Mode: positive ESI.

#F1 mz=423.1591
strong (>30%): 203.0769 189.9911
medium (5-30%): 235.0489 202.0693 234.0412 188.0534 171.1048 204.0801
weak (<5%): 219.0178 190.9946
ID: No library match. Tentative formulas, best first: C20H27N2O6S+, score 0.46. RT 40.8 min.

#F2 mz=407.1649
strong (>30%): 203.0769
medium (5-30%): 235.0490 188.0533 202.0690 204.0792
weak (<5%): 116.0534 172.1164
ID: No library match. Tentative formulas, best first: C20H27N2O5S+, score 0.34. RT 40.8 min.

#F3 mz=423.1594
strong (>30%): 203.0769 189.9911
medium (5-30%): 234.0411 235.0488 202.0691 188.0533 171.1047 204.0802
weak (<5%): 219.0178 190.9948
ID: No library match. Tentative formulas, best first: C20H27N2O6S+, score 0.45. RT 40.8 min.

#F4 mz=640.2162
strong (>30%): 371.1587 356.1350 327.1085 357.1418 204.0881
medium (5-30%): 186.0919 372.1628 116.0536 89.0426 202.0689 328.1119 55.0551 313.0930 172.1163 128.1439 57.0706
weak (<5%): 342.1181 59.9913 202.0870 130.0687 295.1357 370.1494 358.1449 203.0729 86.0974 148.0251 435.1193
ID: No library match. No confident formula. Low-mass fragments fit 128.1439 C8H18N+, 57.0706 C4H9+, 55.0551 C4H7+. RT 40.8 min.

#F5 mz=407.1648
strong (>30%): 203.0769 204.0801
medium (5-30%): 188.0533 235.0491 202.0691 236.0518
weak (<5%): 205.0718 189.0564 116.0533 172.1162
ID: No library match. Tentative formulas, best first: C20H27N2O5S+, score 0.19. RT 40.8 min.

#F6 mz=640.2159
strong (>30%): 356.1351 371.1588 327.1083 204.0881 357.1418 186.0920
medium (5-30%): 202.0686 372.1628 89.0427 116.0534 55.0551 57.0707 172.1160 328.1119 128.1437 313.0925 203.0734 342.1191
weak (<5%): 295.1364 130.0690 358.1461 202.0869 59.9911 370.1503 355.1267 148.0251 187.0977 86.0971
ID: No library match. No confident formula. Low-mass fragments fit 128.1437 C8H18N+, 57.0707 C4H9+, 55.0551 C4H7+. RT 40.8 min.

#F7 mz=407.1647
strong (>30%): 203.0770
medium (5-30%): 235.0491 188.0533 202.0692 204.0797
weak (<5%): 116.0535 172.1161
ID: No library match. Tentative formulas, best first: C20H27N2O5S+, score 0.50. RT 40.8 min.

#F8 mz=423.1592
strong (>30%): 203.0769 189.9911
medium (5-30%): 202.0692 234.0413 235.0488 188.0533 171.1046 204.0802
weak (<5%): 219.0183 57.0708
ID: Tentative composition C24H27N2OS2+. Another ion of the same compound would help confirm this. (p = 0.51). RT 40.9 min.
Assigned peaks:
- 188.0533 = C11H10NS+
- 189.9911 = C10H6S2+•
- 202.0692 = C12H12NS+
- 203.0769 = C12H13NS+•
- 234.0413 = C12H12NS2+
- 235.0488 = C12H13NS2+•

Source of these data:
This injection: method: hydroxyl derivatization; run type: blank
Dataset: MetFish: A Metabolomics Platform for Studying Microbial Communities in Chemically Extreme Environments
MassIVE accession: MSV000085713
